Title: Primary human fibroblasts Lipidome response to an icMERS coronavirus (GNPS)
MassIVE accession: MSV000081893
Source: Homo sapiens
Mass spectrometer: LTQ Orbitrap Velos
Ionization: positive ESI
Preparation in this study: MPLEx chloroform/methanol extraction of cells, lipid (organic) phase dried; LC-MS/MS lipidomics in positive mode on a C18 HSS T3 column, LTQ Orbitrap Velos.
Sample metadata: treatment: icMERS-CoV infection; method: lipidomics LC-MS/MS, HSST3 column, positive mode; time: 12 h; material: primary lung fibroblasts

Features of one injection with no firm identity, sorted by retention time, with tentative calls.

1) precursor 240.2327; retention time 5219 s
100.1124|10.7 [C6H14N+ (C9H16O lost)] 123.1171|0.7 [C9H15+ (C6H15NO lost)] 141.1277|1.2 [C9H17O+ (C6H13N lost)]
164.1438|1.1 180.1749|0.6 [C12H22N+ (C3H8O lost)] 181.1703|10.3
240.2326|100.0 [precursor]
What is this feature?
Tentative composition C15H30NO+. Estimated probability 0.64.

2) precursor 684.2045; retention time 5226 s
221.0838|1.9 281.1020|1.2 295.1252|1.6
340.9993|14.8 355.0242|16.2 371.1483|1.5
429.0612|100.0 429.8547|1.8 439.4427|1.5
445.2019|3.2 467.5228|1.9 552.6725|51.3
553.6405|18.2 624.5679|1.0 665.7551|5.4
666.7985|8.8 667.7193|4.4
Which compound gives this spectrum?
Reads as siloxane background ion. A better scan would help confirm this. Estimated probability 0.93.

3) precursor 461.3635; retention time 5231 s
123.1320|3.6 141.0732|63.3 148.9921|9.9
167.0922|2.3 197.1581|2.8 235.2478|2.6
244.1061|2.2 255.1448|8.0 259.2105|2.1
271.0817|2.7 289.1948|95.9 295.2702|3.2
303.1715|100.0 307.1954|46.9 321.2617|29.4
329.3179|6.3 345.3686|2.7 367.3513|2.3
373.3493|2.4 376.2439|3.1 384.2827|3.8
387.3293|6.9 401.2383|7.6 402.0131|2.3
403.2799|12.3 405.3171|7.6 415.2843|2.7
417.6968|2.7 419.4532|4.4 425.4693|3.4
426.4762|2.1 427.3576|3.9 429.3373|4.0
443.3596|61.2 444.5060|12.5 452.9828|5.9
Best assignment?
Tentative composition C29H49O4+. A better scan would help confirm this. Some main peaks are unassigned, so the spectrum may be mixed.

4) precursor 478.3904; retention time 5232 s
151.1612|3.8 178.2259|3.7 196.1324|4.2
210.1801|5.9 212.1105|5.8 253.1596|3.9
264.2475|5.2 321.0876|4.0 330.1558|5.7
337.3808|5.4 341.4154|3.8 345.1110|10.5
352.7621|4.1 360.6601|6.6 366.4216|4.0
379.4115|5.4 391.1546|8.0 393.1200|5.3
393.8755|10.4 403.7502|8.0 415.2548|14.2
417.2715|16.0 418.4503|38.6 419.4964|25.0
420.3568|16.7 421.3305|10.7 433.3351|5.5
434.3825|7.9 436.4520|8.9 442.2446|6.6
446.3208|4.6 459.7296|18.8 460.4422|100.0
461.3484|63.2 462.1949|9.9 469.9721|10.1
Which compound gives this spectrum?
Tentative composition C29H52NO4+. A better scan would help confirm this.

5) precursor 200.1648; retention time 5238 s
97.0764|1.8 98.0966|14.6 [C6H12N+ (C5H10O2 lost)] 99.0807|2.6
116.1071|84.1 [C6H14NO+ (C5H8O lost)] 139.1232|19.5 140.1071|10.5 [C8H14NO+ (C3H8O lost)]
140.1265|8.6 158.1177|100.0 [C8H16NO2+ (C3H6 lost)] 158.1522|1.9
200.1647|34.1 [precursor]
What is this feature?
C11H22NO2+; most likely C11H21NO2 as [M+H]+. No structure assigned. Estimated probability 0.74.

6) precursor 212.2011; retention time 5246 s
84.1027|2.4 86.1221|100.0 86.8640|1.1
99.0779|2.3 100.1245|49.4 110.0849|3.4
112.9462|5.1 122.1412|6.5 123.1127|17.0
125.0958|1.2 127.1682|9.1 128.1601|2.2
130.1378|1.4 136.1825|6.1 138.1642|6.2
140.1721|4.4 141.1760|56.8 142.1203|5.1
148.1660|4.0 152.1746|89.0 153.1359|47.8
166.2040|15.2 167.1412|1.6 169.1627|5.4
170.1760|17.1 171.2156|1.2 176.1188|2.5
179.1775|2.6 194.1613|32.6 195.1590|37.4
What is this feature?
Tentative composition C13H26NO+. A better scan would help confirm this. Some main peaks are unassigned, so the spectrum may be mixed.

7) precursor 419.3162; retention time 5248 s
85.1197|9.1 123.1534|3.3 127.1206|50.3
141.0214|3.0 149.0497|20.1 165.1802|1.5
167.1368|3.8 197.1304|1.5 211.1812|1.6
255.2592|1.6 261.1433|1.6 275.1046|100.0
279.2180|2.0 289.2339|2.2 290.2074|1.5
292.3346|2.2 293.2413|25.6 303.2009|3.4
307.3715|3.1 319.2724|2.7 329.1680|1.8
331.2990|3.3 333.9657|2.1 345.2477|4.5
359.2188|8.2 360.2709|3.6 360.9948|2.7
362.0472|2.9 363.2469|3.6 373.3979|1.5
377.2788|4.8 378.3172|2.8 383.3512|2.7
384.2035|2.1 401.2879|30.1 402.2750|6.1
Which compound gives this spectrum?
Tentative composition C26H43O4+. A better scan would help confirm this. Some main peaks are unassigned, so the spectrum may be mixed.

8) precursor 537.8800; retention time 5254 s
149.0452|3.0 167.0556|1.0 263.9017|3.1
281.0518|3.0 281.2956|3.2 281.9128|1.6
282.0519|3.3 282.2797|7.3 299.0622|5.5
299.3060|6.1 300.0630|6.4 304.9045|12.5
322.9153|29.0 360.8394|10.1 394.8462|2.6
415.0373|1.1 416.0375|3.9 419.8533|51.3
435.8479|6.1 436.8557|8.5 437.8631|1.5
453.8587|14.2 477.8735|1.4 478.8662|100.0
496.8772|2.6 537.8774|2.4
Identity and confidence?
Reads as inorganic or metal-containing ion. Estimated probability 0.80.

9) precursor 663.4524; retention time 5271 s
439.2038|12.4 [C26H32O4P+] 495.2661|100.0 [C30H40O4P+ (C12H24 lost)] 551.3291|72.8 [C34H48O4P+ (C8H16 lost)]
607.3916|20.7 [C38H56O4P+ (C4H8 lost)] 663.4578|2.6 [precursor]
Which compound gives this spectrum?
[M+H]+ of C42H63O4P; probably Tris(2,4-di-tert-butylphenyl)phosphate, CC(C)(C)c1ccc(OP(=O)(Oc2ccc(C(C)(C)C)cc2C(C)(C)C)Oc2ccc(C(C)(C)C)cc2C(C)(C)C)c(C(C)(C)C)c1 or a near isomer. Likely class: Organic phosphoric acids and derivatives. Estimated probability 0.75.
Chance of each structure for C42H63O4P [M+H]+: Tris(2,4-di-tert-butylphenyl)phosphate, CC(C)(C)c1ccc(OP(=O)(Oc2ccc(C(C)(C)C)cc2C(C)(C)C)Oc2ccc(C(C)(C)C)cc2C(C)(C)C)c(C(C)(C)C)c1 49%; tris(3,5-ditert-butylphenyl) phosphate, CC(C)(C)c1cc(OP(=O)(Oc2cc(C(C)(C)C)cc(C(C)(C)C)c2)Oc2cc(C(C)(C)C)cc(C(C)(C)C)c2)cc(C(C)(C)C)c1 4%; other 47%

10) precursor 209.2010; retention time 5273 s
100.1123|5.8 [C6H14N+ (C7H11N lost)] 139.1233|2.3 [C8H15N2+ (C5H10 lost)] 153.1388|0.9 [C9H17N2+ (C4H8 lost)]
182.1905|3.7 [C12H24N+ (HCN lost)] 209.2013|100.0 [precursor]
Identity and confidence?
C13H25N2+; most likely C13H24N2 as [M+H]+. No structure assigned. Estimated probability 0.82.

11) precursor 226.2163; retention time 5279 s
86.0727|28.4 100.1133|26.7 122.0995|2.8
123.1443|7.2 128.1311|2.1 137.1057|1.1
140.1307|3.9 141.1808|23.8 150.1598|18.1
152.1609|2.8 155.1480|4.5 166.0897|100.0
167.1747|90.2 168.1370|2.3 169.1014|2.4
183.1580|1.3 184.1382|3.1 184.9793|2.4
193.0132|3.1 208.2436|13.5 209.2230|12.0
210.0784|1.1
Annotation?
Tentative composition C14H28NO+. A better scan would help confirm this. Some main peaks are unassigned, so the spectrum may be mixed.

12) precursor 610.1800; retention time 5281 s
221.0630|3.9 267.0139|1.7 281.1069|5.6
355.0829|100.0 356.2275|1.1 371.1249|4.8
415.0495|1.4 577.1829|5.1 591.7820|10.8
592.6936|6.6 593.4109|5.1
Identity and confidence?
Reads as siloxane background ion. A better scan would help confirm this. Estimated probability 0.87.

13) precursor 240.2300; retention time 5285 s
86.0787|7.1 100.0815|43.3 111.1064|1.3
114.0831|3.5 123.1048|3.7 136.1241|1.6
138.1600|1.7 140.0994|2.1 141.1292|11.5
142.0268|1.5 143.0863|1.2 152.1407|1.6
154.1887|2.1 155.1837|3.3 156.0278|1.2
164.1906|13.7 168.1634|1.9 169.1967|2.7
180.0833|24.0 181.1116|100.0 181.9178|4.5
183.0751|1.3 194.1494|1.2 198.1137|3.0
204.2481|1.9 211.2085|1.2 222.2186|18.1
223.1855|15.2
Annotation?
Tentative composition C15H30NO+. A better scan would help confirm this. Some main peaks are unassigned, so the spectrum may be mixed.

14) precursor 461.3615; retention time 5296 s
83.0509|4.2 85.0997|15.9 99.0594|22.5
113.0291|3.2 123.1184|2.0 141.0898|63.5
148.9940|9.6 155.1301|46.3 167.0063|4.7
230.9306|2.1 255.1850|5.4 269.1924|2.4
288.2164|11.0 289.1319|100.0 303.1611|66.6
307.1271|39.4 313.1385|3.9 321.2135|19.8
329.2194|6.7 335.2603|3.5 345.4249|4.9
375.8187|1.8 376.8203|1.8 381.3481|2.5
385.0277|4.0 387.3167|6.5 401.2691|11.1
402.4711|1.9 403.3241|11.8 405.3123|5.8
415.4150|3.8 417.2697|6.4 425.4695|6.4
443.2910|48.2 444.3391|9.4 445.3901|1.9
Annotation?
Tentative composition C29H49O4+. A better scan would help confirm this. Some main peaks are unassigned, so the spectrum may be mixed.

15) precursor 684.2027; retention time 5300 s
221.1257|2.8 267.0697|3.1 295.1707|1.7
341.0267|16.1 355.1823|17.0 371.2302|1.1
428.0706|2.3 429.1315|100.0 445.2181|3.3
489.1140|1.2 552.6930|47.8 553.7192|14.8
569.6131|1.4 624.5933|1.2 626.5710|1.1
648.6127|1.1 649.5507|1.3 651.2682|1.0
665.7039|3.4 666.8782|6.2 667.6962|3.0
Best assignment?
Reads as siloxane background ion. A better scan would help confirm this. Estimated probability 0.93.

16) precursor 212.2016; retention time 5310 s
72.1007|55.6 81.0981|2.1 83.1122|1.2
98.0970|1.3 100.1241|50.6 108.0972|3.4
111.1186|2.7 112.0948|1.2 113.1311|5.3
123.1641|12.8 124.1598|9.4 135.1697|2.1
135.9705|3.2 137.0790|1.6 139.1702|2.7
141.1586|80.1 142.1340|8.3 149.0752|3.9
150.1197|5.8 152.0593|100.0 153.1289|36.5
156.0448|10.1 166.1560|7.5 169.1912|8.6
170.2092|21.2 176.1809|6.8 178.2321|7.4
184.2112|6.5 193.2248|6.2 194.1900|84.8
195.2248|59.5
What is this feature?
Tentative composition C13H26NO+. Some main peaks are unassigned, so the spectrum may be mixed.
